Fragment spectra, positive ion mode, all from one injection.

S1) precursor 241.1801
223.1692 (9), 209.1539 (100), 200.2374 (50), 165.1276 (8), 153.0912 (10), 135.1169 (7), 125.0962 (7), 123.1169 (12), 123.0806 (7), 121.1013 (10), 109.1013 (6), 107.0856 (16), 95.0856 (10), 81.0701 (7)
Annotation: C14H25O3+; most likely C14H24O3 as [M+H]+. No structure assigned. Estimated probability 0.82. RT = 530 s.
Annotated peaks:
- 223.1692: C14H23O2+ (H2O lost)
- 209.1539: C13H21O2+ (CH4O lost)
- 165.1276: C11H17O+ (C3H8O2 lost)
- 153.0912: C9H13O2+ (C5H12O lost)
- 135.1169: C10H15+ (C4H10O3 lost)
- 125.0962: C8H13O+ (C6H12O2 lost)
- 123.1169: C9H15+ (C5H10O3 lost)
- 123.0806: C8H11O+ (C6H14O2 lost)
- 121.1013: C9H13+ (C5H12O3 lost)
- 109.1013: C8H13+ (C6H12O3 lost)
- 107.0856: C8H11+ (C6H14O3 lost)
- 95.0856: C7H11+ (C7H14O3 lost)
- 81.0701: C6H9+ (C8H16O3 lost)

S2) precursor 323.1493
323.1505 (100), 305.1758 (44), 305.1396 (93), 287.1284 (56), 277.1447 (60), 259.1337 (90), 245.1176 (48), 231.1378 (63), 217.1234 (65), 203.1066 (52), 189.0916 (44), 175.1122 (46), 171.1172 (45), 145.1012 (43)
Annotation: C17H23O6+; most likely C17H22O6 as [M+H]+. No structure assigned. Estimated probability 0.90. RT = 12 s.
Annotated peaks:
- 323.1505: precursor
- 305.1396: C17H21O5+ (H2O lost)
- 287.1284: C17H19O4+ (2 H2O lost)
- 277.1447: C16H21O4+ (CH2O2 lost)
- 259.1337: C16H19O3+ (CH2O2 + H2O lost)
- 245.1176: C15H17O3+ (C2H6O3 lost)
- 231.1378: C15H19O2+ (C2H4O4 lost)
- 217.1234: C14H17O2+ (C3H6O4 lost)
- 203.1066: C13H15O2+ (C4H8O4 lost)
- 189.0916: C12H13O2+ (C5H10O4 lost)
- 175.1122: C12H15O+ (C5H8O5 lost)
- 171.1172: C13H15+ (C4H8O6 lost)
- 145.1012: C11H13+ (C6H10O6 lost)

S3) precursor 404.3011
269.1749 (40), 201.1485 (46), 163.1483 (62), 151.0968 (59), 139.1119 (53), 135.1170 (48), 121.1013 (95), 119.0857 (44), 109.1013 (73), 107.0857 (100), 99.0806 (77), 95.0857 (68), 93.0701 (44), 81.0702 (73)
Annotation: Tentative composition C21H42NO6+. This scan alone may not settle the call. Estimated probability 0.74. RT = 617 s.
Annotated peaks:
- 201.1485: C11H21O3+
- 163.1483: C12H19+
- 151.0968: C6H15O4+
- 139.1119: C9H15O+
- 135.1170: C10H15+
- 121.1013: C9H13+
- 119.0857: C9H11+
- 109.1013: C8H13+
- 107.0857: C8H11+
- 99.0806: C6H11O+
- 95.0857: C7H11+
- 93.0701: C7H9+
- 81.0702: C6H9+

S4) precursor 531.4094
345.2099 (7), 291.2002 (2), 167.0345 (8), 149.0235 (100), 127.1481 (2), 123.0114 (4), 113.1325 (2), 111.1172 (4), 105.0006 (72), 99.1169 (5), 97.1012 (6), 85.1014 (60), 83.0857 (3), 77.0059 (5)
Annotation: Tentative composition C30H59O5S+. This scan alone may not settle the call. Estimated probability 0.51. RT = 770 s.
Possible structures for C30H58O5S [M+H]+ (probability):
- Didodecyl 3,3'-sulphinylbispropionate, CCCCCCCCCCCCOC(=O)CC[S+]([O-])CCC(=O)OCCCCCCCCCCCC, p=20%
- something else, p=80%
Annotated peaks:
- 345.2099: C18H33O4S+ (C12H26O lost)
- 111.1172: C8H15+
- 105.0006: C3H5O2S+
- 99.1169: C7H15+
- 97.1012: C7H13+
- 85.1014: C6H13+
- 77.0059: C2H5OS+

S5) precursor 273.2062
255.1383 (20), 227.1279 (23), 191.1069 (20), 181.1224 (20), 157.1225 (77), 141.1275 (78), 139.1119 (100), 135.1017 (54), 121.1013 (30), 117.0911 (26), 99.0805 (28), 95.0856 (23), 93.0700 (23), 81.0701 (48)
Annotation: Tentative composition C15H29O4+. Estimated probability 0.61. RT = 556 s.
Annotated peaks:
- 157.1225: C9H17O2+ (C6H12O2 lost)
- 141.1275: C9H17O+ (C6H12O3 lost)
- 139.1119: C9H15O+ (C6H14O3 lost)
- 135.1017: C6H15O3+ (C9H14O lost)
- 121.1013: C9H13+ (C6H16O4 lost)
- 117.0911: C6H13O2+ (C9H16O2 lost)
- 99.0805: C6H11O+ (C9H18O3 lost)
- 95.0856: C7H11+ (C8H18O4 lost)
- 93.0700: C7H9+ (C8H20O4 lost)
- 81.0701: C6H9+ (C9H20O4 lost)

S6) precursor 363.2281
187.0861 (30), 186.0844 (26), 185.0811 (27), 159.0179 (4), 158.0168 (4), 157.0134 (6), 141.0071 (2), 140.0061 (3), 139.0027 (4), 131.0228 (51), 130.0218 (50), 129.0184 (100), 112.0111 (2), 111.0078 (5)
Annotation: Low-mass fragments fit 157.0134 C6H5O5+, 129.0184 C5H5O4+, 111.0078 C5H3O3+. RT = 636 s

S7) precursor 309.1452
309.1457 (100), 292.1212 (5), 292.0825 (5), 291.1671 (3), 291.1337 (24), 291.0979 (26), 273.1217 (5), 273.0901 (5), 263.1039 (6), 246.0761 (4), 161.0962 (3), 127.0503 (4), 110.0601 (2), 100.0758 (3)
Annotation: Composition C15H21N2O5+; not identified further. RT = 95 s

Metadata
Source given for the study: environmental samples
MS platform: Q Exactive
Study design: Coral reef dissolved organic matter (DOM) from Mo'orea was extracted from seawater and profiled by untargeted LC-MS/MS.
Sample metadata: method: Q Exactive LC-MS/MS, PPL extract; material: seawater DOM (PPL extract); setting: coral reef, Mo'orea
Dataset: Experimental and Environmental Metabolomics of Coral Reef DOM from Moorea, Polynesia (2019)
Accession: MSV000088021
